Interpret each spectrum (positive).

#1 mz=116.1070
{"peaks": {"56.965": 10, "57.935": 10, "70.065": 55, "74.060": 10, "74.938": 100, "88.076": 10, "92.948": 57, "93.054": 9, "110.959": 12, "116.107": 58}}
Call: Ion formula C6H14NO+; adduct and structure open. Much of the strong signal is not assigned to this ion. It comes off at 10.4 min.

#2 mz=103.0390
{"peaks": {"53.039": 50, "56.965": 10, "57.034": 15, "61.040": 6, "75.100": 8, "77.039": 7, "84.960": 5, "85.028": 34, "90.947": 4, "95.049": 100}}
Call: Likely formula C4H6O3 ([M+H]+, ion C4H7O3+). It comes off at 10.3 min.

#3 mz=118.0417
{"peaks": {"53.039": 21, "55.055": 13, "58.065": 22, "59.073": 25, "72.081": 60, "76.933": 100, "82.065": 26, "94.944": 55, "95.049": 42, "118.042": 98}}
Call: Best ion formula, uncertain: C5H9ClN+. Possibly formed in the source. It comes off at 10.8 min.

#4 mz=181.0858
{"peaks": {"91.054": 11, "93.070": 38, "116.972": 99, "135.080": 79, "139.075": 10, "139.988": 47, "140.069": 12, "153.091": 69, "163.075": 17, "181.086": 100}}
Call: Ion formula C10H13O3+; adduct and structure open. It comes off at 10.8 min.
Assigned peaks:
- 181.086: C10H13O3+ (precursor)
- 163.075: C10H11O2+
- 153.091: C9H13O2+
- 139.075: C8H11O2+
- 135.080: C9H11O+
- 93.070: C7H9+
- 91.054: C7H7+

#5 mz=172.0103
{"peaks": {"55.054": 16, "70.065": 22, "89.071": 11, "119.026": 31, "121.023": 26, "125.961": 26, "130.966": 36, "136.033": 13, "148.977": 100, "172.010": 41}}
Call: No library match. No confident formula. Mass differences fit HCl to 136.033. It comes off at 10.9 min.

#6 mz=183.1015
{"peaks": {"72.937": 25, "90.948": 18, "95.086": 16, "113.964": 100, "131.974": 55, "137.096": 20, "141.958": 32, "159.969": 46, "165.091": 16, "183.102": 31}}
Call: Best ion formula, uncertain: C10H15O3+. A better scan would help confirm this. Much of the strong signal is not assigned to this ion. It comes off at 10.3 min.

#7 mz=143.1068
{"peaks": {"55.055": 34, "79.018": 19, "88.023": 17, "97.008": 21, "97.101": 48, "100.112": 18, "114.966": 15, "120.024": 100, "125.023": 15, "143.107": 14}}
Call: Likely formula C8H14O2 ([M+H]+, ion C8H15O2+). It comes off at 10.3 min.

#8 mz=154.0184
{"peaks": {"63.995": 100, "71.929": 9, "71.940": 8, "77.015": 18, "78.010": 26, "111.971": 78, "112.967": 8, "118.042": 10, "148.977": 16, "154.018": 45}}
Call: Best ion formula, uncertain: C5H10Cl2N+. It comes off at 10.8 min.
Possible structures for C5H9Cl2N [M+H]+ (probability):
- C=CCN(Cl)CCCl (in silico), p=0.11
- N,N-bis(chloromethyl)prop-2-en-1-amine, C=CCN(CCl)CCl, p=0.04
- something else, p=0.85
Assigned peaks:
- 154.018: C5H10Cl2N+ (precursor)
- 118.042: C5H9ClN+
- 111.971: C2H4Cl2N+
- 78.010: C2H5ClN+
- 77.015: C3H6Cl+
- 63.995: CH3ClN+

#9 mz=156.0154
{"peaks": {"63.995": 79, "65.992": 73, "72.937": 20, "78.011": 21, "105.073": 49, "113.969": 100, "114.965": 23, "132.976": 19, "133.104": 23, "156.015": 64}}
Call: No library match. No confident formula. Mass differences fit C3H6 to 113.969. It comes off at 10.8 min.

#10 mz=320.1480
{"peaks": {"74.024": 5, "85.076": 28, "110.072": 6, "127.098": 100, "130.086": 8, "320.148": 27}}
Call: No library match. No confident formula. Small ions: 130.086 C6H12NO2+, 127.098 C5H11N4+, 110.072 C5H8N3+, 85.076 C4H9N2+. It comes off at 10.5 min.

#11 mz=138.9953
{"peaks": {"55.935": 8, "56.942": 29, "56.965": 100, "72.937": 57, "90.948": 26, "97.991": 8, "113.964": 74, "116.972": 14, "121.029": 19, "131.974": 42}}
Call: Reads as inorganic or metal-containing ion. It comes off at 10.8 min.

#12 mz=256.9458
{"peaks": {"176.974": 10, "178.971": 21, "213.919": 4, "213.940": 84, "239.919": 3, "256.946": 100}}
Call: Best ion formula, uncertain: C7H6Cl3N2O2+. The selected precursor is its M+2 isotope peak. It comes off at 10.3 min.

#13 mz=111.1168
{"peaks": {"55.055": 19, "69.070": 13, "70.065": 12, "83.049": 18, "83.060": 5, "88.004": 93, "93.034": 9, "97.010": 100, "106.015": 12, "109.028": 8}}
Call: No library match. No confident formula. Mass differences fit C3H6 to 69.070, C4H8 to 55.055. Small ions: 69.070 C5H9+, 55.055 C4H7+. It comes off at 10.6 min.

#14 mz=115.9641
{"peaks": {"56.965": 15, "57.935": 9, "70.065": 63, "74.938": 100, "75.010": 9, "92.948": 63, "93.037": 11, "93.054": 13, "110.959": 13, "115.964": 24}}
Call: Likely nickel adduct ion: NiC2H4NO+. It comes off at 10.5 min.

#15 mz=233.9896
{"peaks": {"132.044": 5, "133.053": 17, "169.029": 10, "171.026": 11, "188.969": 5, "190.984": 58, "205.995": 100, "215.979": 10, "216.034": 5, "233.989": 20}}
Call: Ion formula C9H8Cl2NO2+; adduct and structure open. The selected precursor is its M+2 isotope peak. It comes off at 10.5 min.

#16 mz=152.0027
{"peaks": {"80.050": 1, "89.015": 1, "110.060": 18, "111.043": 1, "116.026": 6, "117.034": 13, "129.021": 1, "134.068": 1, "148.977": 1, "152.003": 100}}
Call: Best ion formula, uncertain: C5H8Cl2N+. It comes off at 10.3 min.
Possible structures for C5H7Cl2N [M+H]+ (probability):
- ClC1=C(Cl)NCCC1 (in silico), p=0.10
- something else, p=0.90
Assigned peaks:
- 152.003: C5H8Cl2N+ (precursor)
- 116.026: C5H7ClN+
- 89.015: C4H6Cl+

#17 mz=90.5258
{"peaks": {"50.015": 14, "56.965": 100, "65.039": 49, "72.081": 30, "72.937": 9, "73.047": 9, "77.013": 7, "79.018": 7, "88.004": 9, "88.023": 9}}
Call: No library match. No confident formula. It comes off at 10.2 min.

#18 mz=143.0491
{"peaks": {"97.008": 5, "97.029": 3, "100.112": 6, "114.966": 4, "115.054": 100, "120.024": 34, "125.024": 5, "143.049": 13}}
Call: Best ion formula, uncertain: C10H7O+. It comes off at 10.7 min.
Possible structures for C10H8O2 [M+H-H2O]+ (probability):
- Naphthalene-1,2-diol, Oc1ccc2ccccc2c1O, p=0.07
- 2,3-Dihydroxynaphthalene, Oc1cc2ccccc2cc1O, p=0.03
- something else, p=0.90
Assigned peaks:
- 143.049: C10H7O+ (precursor)
- 115.054: C9H7+

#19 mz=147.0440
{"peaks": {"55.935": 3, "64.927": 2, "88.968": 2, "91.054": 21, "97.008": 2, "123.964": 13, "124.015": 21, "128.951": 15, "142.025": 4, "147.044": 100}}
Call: Ion formula C9H7O2+; adduct and structure open. It comes off at 10.6 min.

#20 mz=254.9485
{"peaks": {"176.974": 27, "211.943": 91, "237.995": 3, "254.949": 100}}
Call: Best ion formula, uncertain: C7H6Cl3N2O2+. It comes off at 10.3 min.
Possible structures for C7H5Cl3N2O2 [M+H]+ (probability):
- 1-hydroxy-1-(2,4,6-trichlorophenyl)urea, NC(=O)N(O)c1c(Cl)cc(Cl)cc1Cl, p=0.13
- 1-hydroxy-1-(2,4,5-trichlorophenyl)urea, NC(=O)N(O)c1cc(Cl)c(Cl)cc1Cl, p=0.04
- something else, p=0.83
Assigned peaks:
- 254.949: C7H6Cl3N2O2+ (precursor)
- 211.943: C6H5Cl3NO+
- 176.974: C6H5Cl2NO+•

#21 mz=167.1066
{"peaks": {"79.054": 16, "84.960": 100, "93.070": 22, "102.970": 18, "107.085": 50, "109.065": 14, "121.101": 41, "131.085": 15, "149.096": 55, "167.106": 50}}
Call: Ion formula C10H15O2+; adduct and structure open. It comes off at 10.7 min.
Assigned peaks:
- 167.106: C10H15O2+ (precursor)
- 149.096: C10H13O+
- 131.085: C10H11+
- 121.101: C9H13+
- 109.065: C7H9O+
- 107.085: C8H11+
- 93.070: C7H9+
- 79.054: C6H7+

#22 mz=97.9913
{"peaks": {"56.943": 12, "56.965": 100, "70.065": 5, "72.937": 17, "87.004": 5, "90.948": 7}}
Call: Reads as inorganic or metal-containing ion. It comes off at 10.8 min.

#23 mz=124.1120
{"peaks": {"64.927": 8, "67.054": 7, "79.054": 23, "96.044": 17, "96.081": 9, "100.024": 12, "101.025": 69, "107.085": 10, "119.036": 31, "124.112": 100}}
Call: Ion formula C8H14N+; adduct and structure open. Another ion of the same compound would help confirm this. It comes off at 10.6 min.

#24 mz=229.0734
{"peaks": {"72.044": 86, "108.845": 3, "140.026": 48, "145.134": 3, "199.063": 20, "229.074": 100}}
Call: Likely Metoxuron, COc1ccc(NC(=O)N(C)C)cc1Cl (C10H13ClN2O2, [M+H]+). Class: Benzene and substituted derivatives. It comes off at 10.5 min.
Possible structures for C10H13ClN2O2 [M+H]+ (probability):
- Metoxuron, COc1ccc(NC(=O)N(C)C)cc1Cl, p=0.77
- something else, p=0.23
Assigned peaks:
- 229.074: C10H14ClN2O2+ (precursor)
- 199.063: C9H12ClN2O+
- 140.026: C7H7ClN+
- 72.044: C3H6NO+

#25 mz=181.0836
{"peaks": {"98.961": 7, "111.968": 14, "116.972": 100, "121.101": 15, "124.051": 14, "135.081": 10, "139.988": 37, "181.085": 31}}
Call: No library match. No confident formula. It comes off at 10.3 min.

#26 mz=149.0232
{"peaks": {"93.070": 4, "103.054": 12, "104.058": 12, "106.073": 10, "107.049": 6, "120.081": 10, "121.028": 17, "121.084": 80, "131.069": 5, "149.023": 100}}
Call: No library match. No confident formula. Mass differences fit CO to 121.028. It comes off at 10.2 min.

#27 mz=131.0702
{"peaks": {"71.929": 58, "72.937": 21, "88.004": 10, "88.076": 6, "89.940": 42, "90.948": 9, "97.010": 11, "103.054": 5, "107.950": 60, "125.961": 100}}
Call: Reads as inorganic or metal-containing ion. It comes off at 10.6 min.

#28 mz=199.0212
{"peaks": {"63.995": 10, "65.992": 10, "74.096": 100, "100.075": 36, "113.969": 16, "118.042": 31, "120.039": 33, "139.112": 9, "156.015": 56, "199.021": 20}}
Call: Best ion formula, uncertain: C6H8NaO6+. This spectrum alone may not be enough to confirm it. Much of the strong signal is not assigned to this ion. It comes off at 10.8 min.

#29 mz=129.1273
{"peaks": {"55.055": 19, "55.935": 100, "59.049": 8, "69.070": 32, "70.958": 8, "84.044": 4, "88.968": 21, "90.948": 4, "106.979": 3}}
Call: Likely formula C8H16O ([M+H]+, ion C8H17O+). It comes off at 10.5 min.

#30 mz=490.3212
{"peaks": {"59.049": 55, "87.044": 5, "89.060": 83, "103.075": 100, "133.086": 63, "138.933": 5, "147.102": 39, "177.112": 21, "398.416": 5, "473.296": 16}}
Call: Likely COCCOCCOCCOCCOCCOCCOCCOCCOCCOCCO (C21H44O11, [M+NH4]+). Class: Organooxygen compounds. It comes off at 10.3 min.
Possible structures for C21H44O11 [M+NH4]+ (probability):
- COCCOCCOCCOCCOCCOCCOCCOCCOCCOCCO, p=0.73
- something else, p=0.27
Assigned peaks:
- 473.296: C21H45O11+
- 177.112: C8H17O4+
- 147.102: C7H15O3+ from *CCOCCOCCOC
- 133.086: C6H13O3+
- 103.075: C5H11O2+ from *CCOCCOC
- 89.060: C4H9O2+
- 87.044: C4H7O2+
- 59.049: C3H7O+

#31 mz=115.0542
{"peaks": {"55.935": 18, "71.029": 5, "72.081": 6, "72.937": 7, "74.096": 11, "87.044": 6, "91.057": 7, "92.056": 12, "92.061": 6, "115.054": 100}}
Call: Best ion formula, uncertain: C9H7+. Possibly formed in the source. It comes off at 10.7 min.

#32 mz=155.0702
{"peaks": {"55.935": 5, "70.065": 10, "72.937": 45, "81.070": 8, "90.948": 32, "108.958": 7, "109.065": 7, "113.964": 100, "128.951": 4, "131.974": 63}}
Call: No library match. No confident formula. Small ions: 109.065 C7H9O+, 81.070 C6H9+. It comes off at 10.6 min.

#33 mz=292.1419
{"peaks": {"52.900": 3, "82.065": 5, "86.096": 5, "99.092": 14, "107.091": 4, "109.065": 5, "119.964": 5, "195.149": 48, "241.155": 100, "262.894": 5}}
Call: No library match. No confident formula. Small ions: 109.065 C7H9O+, 99.092 C5H11N2+, 86.096 C5H12N+. It comes off at 10.4 min.

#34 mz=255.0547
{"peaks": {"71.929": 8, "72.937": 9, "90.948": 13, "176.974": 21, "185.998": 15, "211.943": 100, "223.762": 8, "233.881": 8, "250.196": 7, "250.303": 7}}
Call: Reads as inorganic or metal-containing ion. It comes off at 10.3 min.

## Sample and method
Source: Homo sapiens
Material: serum (reference material SRM 909c)
Method: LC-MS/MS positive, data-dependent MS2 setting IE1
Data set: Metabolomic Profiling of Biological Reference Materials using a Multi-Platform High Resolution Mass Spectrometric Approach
